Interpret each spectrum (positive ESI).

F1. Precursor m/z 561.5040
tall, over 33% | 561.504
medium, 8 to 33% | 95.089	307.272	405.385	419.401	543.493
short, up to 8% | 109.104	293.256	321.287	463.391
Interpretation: Precursor loses H2O to 543.493. No formula scored well. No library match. Observed at 413 s.

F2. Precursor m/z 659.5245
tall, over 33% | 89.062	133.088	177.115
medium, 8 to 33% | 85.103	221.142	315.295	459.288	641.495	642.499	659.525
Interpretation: Tentative composition C39H72NaO6+. The call may need more than this one scan. Some main peaks are unassigned, so the spectrum may be mixed. Observed at 440 s.

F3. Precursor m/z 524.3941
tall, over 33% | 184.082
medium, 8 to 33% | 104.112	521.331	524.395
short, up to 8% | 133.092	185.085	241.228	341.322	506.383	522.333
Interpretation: Candidate ion formulas, none certain: C30H54NO6+ (37% of fragment height). The first would be C30H53NO6 as [M+H]+. Under C30H54NO6+: peaks explained: 506.383 C30H52NO5+, 341.322 C25H41+, 184.082 C5H14NO6+. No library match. Observed at 429 s.

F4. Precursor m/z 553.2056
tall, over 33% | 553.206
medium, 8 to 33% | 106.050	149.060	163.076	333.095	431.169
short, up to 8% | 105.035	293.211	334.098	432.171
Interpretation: C28H34NaO10+; most likely C28H34O10 as [M+Na]+. No structure assigned. Observed at 409 s.
Peak assignments: m/z 149.060 C9H9O2+ | m/z 163.076 C10H11O2+ | m/z 293.211 C18H29O3+ | m/z 333.095 C15H18NaO7+ | m/z 553.206 C28H34NaO10+ precursor
Structure candidates for C28H34O10 [M+Na]+, most likely first: bis[2-(2-benzoyloxyethoxy)ethyl] hexanedioate, O=C(CCCCC(=O)OCCOCCOC(=O)c1ccccc1)OCCOCCOC(=O)c1ccccc1: 0.07 | O=C(CCC(=O)OCCOCCOC(=O)c1ccccc1)OCCCOCCCOC(=O)c1ccccc1 (in silico): 0.04 | not listed: 0.89

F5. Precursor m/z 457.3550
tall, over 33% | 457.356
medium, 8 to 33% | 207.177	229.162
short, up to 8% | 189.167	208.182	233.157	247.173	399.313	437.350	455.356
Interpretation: Precursor loses HF to 437.350. No formula scored well. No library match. Observed at 457 s.

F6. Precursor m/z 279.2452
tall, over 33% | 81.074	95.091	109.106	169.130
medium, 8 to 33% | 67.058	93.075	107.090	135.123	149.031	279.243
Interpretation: No formula scored well. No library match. Observed at 422 s.

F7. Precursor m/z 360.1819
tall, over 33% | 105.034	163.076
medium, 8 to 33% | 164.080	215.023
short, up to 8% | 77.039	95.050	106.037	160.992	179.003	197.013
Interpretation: Tentatively Di(propylene glycol) dibenzoate, CC(COCC(C)OC(=O)c1ccccc1)OC(=O)c1ccccc1 (C20H22O5, [M+NH4]+). Likely class: Benzene and substituted derivatives. Observed at 405 s.
Peak assignments: m/z 105.034 C7H5O+ | m/z 163.076 C10H11O2+
Structure candidates for C20H22O5 [M+NH4]+, most likely first: Di(propylene glycol) dibenzoate, CC(COCC(C)OC(=O)c1ccccc1)OC(=O)c1ccccc1: 0.62 | 2-(2-benzoyloxypropoxy)propyl benzoate, CC(COC(=O)c1ccccc1)OCC(C)OC(=O)c1ccccc1: 0.14 | 2-(1-benzoyloxypropan-2-yloxy)propyl benzoate, CC(COC(=O)c1ccccc1)OC(C)COC(=O)c1ccccc1: 0.06 | 3-(3-benzoyloxypropoxy)propyl benzoate, O=C(OCCCOCCCOC(=O)c1ccccc1)c1ccccc1: 0.04 | not listed: 0.14

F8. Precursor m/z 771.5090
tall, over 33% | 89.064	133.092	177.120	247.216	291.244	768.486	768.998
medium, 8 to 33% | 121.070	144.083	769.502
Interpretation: No formula scored well. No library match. Observed at 415 s.

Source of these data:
Source: Homo sapiens
Acquired on: maXis
Preparation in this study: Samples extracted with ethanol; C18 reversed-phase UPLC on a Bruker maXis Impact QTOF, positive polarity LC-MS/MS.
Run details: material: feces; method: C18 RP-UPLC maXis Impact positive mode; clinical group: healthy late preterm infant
